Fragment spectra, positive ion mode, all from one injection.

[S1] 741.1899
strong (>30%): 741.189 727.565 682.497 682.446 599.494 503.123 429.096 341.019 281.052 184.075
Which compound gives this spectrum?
Reads as siloxane background ion. This scan alone may not settle the call. Retention time: 5.6 min.

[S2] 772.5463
strong (>30%): 772.547 [C42H79NO9P+ precursor]
medium (5-30%): 755.567 184.073 [C5H15NO4P+]
weak (<5%): 516.297 125.003
Which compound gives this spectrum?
Ion C42H79NO9P+, likely [M+H]+ of C42H78NO9P; structure open. Retention time: 5.2 min.

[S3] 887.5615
strong (>30%): 627.536 [C41H71O4+]
medium (5-30%): 887.556 [C47H84O13P+ precursor] 827.539 [C45H80O11P+ (C2H4O2 lost)] 805.533 [C46H78O9P+ (CH6O4 lost)] 341.303
weak (<5%): 805.564 782.562 184.071
Identity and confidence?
Tentatively the lipid PI 38:4 (C47H83O13P, [M+H]+). Retention time: 6.0 min.

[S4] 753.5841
strong (>30%): 753.594 [C43H82N2O6P+ precursor] 184.074 [C5H15NO4P+]
medium (5-30%): 694.450 693.436 598.485 574.529 570.452 569.438 548.478 [C31H67NO4P+] 146.984 [C4H4O4P+]
Which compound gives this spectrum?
Ion C43H82N2O6P+, likely [M+H]+ of C43H81N2O6P; structure open. Retention time: 5.7 min.

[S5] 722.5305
strong (>30%): 722.538 [C38H77NO9P+ precursor] 184.073 [C5H15NO4P+]
medium (5-30%): 549.027
weak (<5%): 627.038 537.024 468.367 [C27H50NO5+] 467.359 185.077 102.128 [C6H16N+]
What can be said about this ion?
Tentatively the lipid PS O-32:0 (C38H76NO9P, [M+H]+). Retention time: 5.2 min.

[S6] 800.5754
strong (>30%): 800.581 [C44H83NO9P+ precursor]
medium (5-30%): 741.448 398.301 [C19H45NO5P+] 393.286 392.283 184.074 [C5H15NO4P+]
weak (<5%): 782.570 [C44H81NO8P+ (H2O lost)] 687.115 617.458 [C34H66O7P+] 149.022
What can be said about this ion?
Tentatively the lipid PC 36:3;O (C44H82NO9P, [M+H]+). Retention time: 5.1 min.

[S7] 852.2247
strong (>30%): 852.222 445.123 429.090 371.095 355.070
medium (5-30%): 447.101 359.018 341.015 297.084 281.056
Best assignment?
Reads as siloxane background ion. Retention time: 5.2 min.

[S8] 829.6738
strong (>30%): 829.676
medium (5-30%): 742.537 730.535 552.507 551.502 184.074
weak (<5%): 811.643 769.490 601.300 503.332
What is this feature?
Ion formula probably C47H94N2O7P+. Retention time: 5.6 min.

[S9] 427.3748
strong (>30%): 409.367 [C26H49O3+ (H2O lost)]
medium (5-30%): 416.419 385.237
weak (<5%): 391.349
What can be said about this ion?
Ion formula probably C26H51O4+. Retention time: 5.1 min.

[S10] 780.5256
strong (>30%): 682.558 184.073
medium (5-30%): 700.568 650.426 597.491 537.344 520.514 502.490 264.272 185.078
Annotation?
No formula scored well. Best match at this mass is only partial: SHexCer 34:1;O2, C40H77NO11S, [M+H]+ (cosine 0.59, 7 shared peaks). Retention time: 5.1 min.

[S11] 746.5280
strong (>30%): 746.529 [C40H77NO9P+ precursor]
medium (5-30%): 184.073 [C5H15NO4P+] 59.064
weak (<5%): 644.323 355.069 185.080 125.109 58.921
What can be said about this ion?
Likely the lipid PC 32:2;O (C40H76NO9P, [M+H]+). Retention time: 4.8 min.

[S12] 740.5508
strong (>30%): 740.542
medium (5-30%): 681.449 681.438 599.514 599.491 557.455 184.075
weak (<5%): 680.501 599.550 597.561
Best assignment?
Candidate ion formulas, none certain: C42H79NO7P+ (81% of fragment height). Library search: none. Retention time: 5.7 min.

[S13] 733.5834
strong (>30%): 733.583 [C40H82N2O7P+ precursor] 184.073 [C5H15NO4P+]
medium (5-30%): 465.345 [C23H50N2O5P+] 451.326
weak (<5%): 716.605 716.550 715.568 675.554 675.525 570.505
Annotation?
Ion formula probably C40H82N2O7P+. Retention time: 5.3 min.

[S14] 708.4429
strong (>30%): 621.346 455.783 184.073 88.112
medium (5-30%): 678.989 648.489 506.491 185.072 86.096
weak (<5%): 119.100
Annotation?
Fragments with one fitting formula: 88.112 C5H14N+, 86.096 C5H12N+. No formula scored well. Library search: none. Retention time: 5.4 min.

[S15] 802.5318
strong (>30%): 802.533 [C44H78NNaO8P+ precursor]
medium (5-30%): 743.451 619.466
weak (<5%): 799.959 597.485 184.072 146.982 [C2H5NaO4P+]
What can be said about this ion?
Ion formula probably C44H78NNaO8P+. Likely class: Glycerophospholipids. Retention time: 5.5 min.

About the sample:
Run type: pooled QC
Title: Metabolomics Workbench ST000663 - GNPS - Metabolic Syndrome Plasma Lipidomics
Keywords: Metabolomics Workbench, ST000663, MS analysis
MassIVE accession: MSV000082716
